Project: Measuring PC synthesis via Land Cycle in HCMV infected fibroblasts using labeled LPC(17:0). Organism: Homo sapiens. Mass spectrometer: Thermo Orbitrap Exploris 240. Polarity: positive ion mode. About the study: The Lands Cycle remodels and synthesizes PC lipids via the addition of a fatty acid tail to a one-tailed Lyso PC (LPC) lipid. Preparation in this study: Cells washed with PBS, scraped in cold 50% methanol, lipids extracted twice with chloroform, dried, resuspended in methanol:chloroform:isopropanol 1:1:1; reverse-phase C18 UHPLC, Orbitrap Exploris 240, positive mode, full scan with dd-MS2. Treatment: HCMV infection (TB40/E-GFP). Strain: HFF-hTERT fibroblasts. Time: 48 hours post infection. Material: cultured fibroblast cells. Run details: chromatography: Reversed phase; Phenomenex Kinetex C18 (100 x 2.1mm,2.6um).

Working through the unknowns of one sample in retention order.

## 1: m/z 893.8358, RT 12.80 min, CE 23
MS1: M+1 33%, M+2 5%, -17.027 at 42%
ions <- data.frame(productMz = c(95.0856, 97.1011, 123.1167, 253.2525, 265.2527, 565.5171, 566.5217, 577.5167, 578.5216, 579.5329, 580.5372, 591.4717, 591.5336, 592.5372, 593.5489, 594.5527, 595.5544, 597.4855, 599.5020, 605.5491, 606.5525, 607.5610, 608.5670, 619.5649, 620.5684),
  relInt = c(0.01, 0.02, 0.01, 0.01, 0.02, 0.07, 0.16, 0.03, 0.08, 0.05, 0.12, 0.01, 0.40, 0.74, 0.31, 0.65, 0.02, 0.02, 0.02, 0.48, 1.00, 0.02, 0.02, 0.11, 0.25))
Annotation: Ion formula C56H110NO6+; adduct and structure open. What was isolated is the M+1 isotope of that ion.

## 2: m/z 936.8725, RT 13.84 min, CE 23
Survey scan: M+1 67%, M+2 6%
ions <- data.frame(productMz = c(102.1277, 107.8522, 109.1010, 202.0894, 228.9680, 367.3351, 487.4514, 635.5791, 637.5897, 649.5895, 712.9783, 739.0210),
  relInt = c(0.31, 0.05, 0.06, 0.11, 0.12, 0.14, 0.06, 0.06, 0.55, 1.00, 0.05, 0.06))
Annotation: Formula: undetermined. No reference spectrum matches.

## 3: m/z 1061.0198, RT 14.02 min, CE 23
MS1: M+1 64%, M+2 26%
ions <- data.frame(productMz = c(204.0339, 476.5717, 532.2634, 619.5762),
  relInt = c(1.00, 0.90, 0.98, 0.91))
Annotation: Best ion formula, uncertain: C68H134NO6+. Much of the strong signal is not assigned to this ion.

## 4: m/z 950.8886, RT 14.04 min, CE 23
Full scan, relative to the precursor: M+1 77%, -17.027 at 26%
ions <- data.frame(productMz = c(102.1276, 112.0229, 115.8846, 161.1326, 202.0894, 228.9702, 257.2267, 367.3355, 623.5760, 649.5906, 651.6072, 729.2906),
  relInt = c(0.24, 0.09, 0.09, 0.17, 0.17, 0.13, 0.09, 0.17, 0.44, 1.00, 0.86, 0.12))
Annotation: Formula: undetermined. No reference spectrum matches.

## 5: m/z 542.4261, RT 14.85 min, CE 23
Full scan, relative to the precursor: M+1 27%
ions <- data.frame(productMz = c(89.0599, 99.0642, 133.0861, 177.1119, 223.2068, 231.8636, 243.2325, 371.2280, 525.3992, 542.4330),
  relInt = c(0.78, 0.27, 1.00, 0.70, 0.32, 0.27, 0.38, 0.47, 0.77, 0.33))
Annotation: Tentatively CCCCCCCCCCCOCCOCCOCCOCCOCCOCCOCCOCCO or a related isomer (C27H56O9, [M+NH4]+). Confidence 0.51.
Chance of each structure for C27H56O9 [M+NH4]+: 48% CCCCCCCCCCCOCCOCCOCCOCCOCCOCCOCCOCCO; 52% none of these
Peaks: 89.0599 C4H9O2+; 133.0861 C6H13O3+; 177.1119 C8H17O4+; 243.2325 C15H31O2+; 371.2280 C16H35O9+ loss of C11H25N; 525.3992 C27H57O9+ loss of NH3

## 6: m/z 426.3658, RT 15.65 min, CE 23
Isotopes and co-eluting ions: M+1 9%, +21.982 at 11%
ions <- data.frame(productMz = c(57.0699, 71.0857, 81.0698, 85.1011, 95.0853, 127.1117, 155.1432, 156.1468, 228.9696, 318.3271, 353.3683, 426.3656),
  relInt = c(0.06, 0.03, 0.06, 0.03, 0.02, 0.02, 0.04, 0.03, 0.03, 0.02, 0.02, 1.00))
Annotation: Ion formula C26H49O4+; adduct and structure open. What was isolated is the M+1 isotope of that ion. Confidence 0.98.

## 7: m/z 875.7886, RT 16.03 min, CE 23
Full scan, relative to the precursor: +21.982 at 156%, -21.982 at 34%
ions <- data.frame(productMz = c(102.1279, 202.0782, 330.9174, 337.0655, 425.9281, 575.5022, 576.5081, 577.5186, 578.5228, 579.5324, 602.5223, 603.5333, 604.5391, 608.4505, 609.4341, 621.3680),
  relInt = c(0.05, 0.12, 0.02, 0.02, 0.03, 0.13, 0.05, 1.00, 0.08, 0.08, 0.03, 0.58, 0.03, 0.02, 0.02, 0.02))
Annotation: Best ion formula, uncertain: C55H104NO6+.

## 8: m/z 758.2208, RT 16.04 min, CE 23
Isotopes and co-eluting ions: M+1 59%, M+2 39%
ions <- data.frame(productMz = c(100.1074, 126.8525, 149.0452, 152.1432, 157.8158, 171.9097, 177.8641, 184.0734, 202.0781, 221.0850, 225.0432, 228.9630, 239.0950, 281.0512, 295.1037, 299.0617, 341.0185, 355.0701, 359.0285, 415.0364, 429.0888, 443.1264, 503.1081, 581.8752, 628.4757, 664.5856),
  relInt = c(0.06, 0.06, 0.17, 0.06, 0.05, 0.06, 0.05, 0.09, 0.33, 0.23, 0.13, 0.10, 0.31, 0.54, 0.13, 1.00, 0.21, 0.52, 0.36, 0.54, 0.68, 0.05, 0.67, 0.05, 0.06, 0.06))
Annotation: Formula: undetermined. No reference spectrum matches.

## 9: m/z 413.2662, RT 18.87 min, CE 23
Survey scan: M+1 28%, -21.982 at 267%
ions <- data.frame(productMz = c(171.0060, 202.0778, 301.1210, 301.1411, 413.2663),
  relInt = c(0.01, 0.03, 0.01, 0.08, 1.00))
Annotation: Tentatively Dioctyl Phthalate, CCCCCCCCOC(=O)c1ccccc1C(=O)OCCCCCCCC or a related isomer (C24H38O4, [M+Na]+). Confidence 0.53.
Chance of each structure for C24H38O4 [M+Na]+: 43% Dioctyl Phthalate, CCCCCCCCOC(=O)c1ccccc1C(=O)OCCCCCCCC; 9% Diisooctyl phthalate, CC(C)CCCCCOC(=O)c1ccccc1C(=O)OCCCCCC(C)C; 4% CCCCCCC(C)OC(=O)c1ccccc1C(=O)OC(C)CCCCCC; 44% none of these
Peaks: 301.1411 C16H22NaO4+ loss of C8H16; 413.2663 C24H38NaO4+ (precursor)

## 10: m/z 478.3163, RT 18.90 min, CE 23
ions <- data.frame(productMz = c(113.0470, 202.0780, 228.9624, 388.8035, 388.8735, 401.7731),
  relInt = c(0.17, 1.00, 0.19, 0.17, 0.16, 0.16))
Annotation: Candidate ion formulas, none certain: C27H44NO6+ (46% of fragment height). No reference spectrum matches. The spectrum may be mixed.

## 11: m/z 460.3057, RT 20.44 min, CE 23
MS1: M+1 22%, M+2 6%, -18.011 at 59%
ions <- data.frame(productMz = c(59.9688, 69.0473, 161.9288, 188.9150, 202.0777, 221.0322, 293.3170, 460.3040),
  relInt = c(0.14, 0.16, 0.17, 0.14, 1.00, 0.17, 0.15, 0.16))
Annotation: Candidate ion formulas, none certain: C27H42NO5+ (42% of fragment height). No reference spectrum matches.

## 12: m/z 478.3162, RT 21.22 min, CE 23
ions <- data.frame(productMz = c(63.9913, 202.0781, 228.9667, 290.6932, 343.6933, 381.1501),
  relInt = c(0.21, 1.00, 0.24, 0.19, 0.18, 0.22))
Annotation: Candidate ion formulas, none certain: C27H44NO6+ (31% of fragment height). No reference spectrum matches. The spectrum may be mixed.

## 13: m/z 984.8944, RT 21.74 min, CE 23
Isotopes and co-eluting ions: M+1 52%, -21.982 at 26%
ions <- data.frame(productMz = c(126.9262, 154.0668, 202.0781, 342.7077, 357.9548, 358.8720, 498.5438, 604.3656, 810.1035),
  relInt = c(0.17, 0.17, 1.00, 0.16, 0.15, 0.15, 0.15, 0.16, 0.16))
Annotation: Best ion formula, uncertain: C63H118NO6+.

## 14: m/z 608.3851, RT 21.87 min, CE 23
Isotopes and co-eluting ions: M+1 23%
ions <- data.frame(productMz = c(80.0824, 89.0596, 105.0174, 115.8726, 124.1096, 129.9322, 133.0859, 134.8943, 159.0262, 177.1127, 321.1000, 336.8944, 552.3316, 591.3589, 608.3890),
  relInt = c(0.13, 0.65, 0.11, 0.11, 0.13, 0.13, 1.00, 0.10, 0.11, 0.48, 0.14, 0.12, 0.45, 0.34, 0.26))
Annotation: [M+NH4]+ of C26H54O14, probably HO-PEG13-OH, OCCOCCOCCOCCOCCOCCOCCOCCOCCOCCOCCOCCOCCO. Confidence 0.71.
Chance of each structure for C26H54O14 [M+NH4]+: 71% HO-PEG13-OH, OCCOCCOCCOCCOCCOCCOCCOCCOCCOCCOCCOCCOCCO; 29% none of these
Peaks: 89.0596 C4H9O2+ (piece *CCOCCO); 105.0174 C3H5O4+; 133.0859 C6H13O3+ (piece *CCOCCOCCO); 177.1127 C8H17O4+ (piece *CCOCCOCCOCCO); 591.3589 C26H55O14+ loss of NH3; 608.3890 C26H58NO14+ (precursor)

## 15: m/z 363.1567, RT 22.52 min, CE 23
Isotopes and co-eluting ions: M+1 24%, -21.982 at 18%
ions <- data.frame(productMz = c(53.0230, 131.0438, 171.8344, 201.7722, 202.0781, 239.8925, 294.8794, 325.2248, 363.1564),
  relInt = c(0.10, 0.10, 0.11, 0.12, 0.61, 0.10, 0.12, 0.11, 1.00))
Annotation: Best ion formula, uncertain: C21H24NaO4+. This ion alone may not settle the call. Much of the strong signal is not assigned to this ion.

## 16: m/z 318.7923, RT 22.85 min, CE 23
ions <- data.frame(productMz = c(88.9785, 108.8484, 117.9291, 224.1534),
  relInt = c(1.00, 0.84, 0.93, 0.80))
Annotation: Likely inorganic or metal-containing ion. Confidence 0.65.

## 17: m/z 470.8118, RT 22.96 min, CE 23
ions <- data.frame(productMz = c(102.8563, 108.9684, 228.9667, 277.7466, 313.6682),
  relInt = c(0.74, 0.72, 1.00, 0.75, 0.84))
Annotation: Likely inorganic or metal-containing ion. Confidence 0.65.

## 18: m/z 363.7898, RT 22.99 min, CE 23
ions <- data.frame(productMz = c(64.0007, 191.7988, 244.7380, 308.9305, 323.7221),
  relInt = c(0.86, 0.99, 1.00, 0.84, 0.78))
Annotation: Likely inorganic or metal-containing ion. Confidence 0.65.

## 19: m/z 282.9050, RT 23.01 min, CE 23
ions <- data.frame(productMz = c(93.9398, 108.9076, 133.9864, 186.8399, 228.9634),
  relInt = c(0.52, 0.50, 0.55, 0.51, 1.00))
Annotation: Likely inorganic or metal-containing ion. Confidence 0.65.
